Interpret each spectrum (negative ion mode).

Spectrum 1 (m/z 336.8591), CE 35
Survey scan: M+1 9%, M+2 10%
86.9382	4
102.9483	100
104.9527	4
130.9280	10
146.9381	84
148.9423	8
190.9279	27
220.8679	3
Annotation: Likely inorganic or metal-containing ion. (p = 0.80). Observed at 4 s.

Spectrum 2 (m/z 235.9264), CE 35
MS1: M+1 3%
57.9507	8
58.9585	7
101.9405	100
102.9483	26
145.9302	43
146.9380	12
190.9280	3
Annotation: Likely inorganic or metal-containing ion. (p = 0.80). Observed at 5 s.

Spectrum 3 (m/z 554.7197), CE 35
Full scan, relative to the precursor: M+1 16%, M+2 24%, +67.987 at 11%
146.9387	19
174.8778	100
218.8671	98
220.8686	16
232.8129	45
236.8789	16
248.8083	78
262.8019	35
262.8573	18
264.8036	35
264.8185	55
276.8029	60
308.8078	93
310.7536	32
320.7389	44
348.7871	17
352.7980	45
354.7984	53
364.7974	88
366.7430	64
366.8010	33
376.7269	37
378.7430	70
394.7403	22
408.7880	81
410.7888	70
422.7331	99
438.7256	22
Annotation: Likely inorganic or metal-containing ion. (p = 0.80). Observed at 5 s.

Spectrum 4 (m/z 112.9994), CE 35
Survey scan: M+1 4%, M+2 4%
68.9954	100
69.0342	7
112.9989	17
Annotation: Ion formula C3HN2O3-; adduct and structure open. Some main peaks are unassigned, so the spectrum may be mixed. Observed at 5 s.

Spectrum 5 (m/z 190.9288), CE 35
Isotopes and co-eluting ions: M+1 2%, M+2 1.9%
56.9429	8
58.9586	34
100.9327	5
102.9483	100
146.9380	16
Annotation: Likely inorganic or metal-containing ion. (p = 0.80). Observed at 5 s.

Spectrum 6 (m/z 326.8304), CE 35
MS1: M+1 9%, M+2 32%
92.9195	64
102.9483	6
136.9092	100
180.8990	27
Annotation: Likely inorganic or metal-containing ion. (p = 0.80). Observed at 5 s.

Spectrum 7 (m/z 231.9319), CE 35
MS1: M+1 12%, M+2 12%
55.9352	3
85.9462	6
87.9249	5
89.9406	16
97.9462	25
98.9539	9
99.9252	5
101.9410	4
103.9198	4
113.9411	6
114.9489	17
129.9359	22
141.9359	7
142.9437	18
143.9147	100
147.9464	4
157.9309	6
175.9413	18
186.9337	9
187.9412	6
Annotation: Likely inorganic or metal-containing ion. (p = 0.80). Observed at 5 s.

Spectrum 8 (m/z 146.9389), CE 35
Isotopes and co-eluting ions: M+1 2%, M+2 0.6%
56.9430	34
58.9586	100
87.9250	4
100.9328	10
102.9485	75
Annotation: Likely inorganic or metal-containing ion. (p = 0.80). Observed at 6 s.

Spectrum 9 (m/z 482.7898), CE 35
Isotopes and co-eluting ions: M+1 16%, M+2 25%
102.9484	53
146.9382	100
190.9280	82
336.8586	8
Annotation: Likely inorganic or metal-containing ion. (p = 0.80). Observed at 6 s.

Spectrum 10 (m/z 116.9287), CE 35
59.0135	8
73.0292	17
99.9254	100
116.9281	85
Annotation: Likely inorganic or metal-containing ion. A better scan would help confirm this. (p = 0.78). Observed at 6 s.

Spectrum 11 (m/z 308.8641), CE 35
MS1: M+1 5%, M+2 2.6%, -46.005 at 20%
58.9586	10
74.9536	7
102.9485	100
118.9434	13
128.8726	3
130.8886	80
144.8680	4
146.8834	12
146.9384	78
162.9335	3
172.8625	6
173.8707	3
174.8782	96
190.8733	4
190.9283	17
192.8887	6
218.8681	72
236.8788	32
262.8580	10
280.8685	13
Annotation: Likely inorganic or metal-containing ion. (p = 0.80). Observed at 6 s.

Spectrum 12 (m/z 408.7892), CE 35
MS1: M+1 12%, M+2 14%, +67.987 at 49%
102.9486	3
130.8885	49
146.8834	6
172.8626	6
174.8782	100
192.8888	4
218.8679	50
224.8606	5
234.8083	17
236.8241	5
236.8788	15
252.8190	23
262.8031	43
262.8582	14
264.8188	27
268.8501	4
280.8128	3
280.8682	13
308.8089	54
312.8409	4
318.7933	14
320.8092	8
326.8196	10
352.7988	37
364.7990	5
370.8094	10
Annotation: Likely inorganic or metal-containing ion. (p = 0.80). Observed at 7 s.

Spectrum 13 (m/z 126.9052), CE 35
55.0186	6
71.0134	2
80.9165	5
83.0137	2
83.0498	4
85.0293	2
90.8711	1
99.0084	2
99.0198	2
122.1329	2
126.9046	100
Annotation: No annotation. The spectrum may be mixed. Observed at 7 s.

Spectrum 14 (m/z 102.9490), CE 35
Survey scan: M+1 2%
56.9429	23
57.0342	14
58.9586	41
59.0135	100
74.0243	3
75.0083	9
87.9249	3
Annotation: Losses from the precursor: CO2 to 58.9586, CH2O2 to 56.9429. Observed at 7 s.

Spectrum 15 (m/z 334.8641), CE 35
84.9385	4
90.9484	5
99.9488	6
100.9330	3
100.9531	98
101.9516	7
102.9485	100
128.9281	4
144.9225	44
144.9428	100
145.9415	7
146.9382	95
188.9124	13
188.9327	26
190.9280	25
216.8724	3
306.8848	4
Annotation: Likely inorganic or metal-containing ion. (p = 0.80). Observed at 7 s.

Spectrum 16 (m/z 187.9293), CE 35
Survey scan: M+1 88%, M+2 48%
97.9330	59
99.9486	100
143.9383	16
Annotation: Likely inorganic or metal-containing ion. (p = 0.80). Observed at 7 s.

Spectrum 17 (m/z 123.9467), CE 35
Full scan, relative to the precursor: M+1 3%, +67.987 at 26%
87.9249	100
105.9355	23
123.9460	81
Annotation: Likely inorganic or metal-containing ion. (p = 0.80). Observed at 7 s.

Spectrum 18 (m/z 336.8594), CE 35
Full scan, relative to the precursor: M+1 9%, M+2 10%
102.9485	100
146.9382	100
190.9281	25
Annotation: Likely inorganic or metal-containing ion. (p = 0.80). Observed at 7 s.

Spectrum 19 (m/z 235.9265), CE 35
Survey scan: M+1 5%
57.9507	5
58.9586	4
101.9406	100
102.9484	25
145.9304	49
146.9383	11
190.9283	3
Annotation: Likely inorganic or metal-containing ion. (p = 0.80). Observed at 8 s.

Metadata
Sample origin: Homo sapiens
MS platform: Thermo Orbitrap Fusion Lumos Tribrid
Study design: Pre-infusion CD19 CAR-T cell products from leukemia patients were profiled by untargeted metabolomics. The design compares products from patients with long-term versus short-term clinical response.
Clinical group: leukemia
Method: reversed-phase negative mode
Material: pre-infusion CD19 CAR-T cells
Run details: outcome: Long term responders; sample source: CAR-T cells
Project: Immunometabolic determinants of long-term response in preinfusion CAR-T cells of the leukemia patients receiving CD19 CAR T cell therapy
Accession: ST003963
